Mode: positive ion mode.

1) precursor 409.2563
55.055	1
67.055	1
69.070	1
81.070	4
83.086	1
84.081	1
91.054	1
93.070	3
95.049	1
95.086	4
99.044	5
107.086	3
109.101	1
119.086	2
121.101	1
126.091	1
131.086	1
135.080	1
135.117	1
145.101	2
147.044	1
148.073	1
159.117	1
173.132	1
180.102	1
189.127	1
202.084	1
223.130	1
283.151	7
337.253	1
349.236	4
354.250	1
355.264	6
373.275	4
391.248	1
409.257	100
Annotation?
Losses from the precursor: H2O to 391.248, C2H4O2 to 349.236. By mass alone: 173.132 C13H17+, 159.117 C12H15+, 145.101 C11H13+, 135.117 C10H15+, 131.086 C10H11+, 121.101 C9H13+, 119.086 C9H11+, 109.101 C8H13+, 107.086 C8H11+, 95.086 C7H11+, 93.070 C7H9+, 91.054 C7H7+, 84.081 C5H10N+, 83.086 C6H11+, 81.070 C6H9+, 69.070 C5H9+, 67.055 C5H7+, 55.055 C4H7+. Formula: undetermined. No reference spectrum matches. Elutes at 290 s.

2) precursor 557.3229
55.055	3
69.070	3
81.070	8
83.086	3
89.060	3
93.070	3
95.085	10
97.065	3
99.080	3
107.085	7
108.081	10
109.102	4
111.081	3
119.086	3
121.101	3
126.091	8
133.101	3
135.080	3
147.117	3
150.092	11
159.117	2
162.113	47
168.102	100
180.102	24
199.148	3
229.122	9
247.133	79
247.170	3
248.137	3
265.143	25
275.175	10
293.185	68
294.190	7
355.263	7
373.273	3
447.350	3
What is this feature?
By mass alone: 150.092 C9H12NO+, 108.081 C7H10N+, 107.085 C8H11+, 95.085 C7H11+, 81.070 C6H9+. Tentative formulas, best first: C31H45N2O7+, score 0.09. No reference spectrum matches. Elutes at 290 s.

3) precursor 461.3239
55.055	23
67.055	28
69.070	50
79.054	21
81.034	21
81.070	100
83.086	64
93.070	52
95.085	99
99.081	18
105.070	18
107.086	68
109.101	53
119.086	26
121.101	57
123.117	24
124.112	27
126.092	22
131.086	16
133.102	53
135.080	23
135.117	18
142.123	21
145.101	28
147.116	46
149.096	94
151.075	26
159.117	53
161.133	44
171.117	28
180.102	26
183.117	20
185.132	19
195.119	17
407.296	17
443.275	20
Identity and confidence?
By mass alone: 171.117 C13H15+, 161.133 C12H17+, 159.117 C12H15+, 149.096 C10H13O+, 147.116 C11H15+, 145.101 C11H13+, 142.123 C8H16NO+, 135.117 C10H15+, 133.102 C10H13+, 131.086 C10H11+, 126.092 C7H12NO+, 124.112 C8H14N+, 123.117 C9H15+, 121.101 C9H13+, 119.086 C9H11+, 109.101 C8H13+, 107.086 C8H11+, 105.070 C8H9+, 99.081 C6H11O+, 95.085 C7H11+, 93.070 C7H9+, 83.086 C6H11+, 81.070 C6H9+, 81.034 C5H5O+, 79.054 C6H7+, 69.070 C5H9+, 67.055 C5H7+, 55.055 C4H7+. Formula: undetermined. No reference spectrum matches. Elutes at 291 s.

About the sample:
Species: Homo sapiens
MS platform: Q Exactive
Treatment: stored dry (no buffer)
Material: stool
Method: C18 RP UHPLC positive, Q Exactive
Data set: Neurogerm Core buffer-stored samples.
Repository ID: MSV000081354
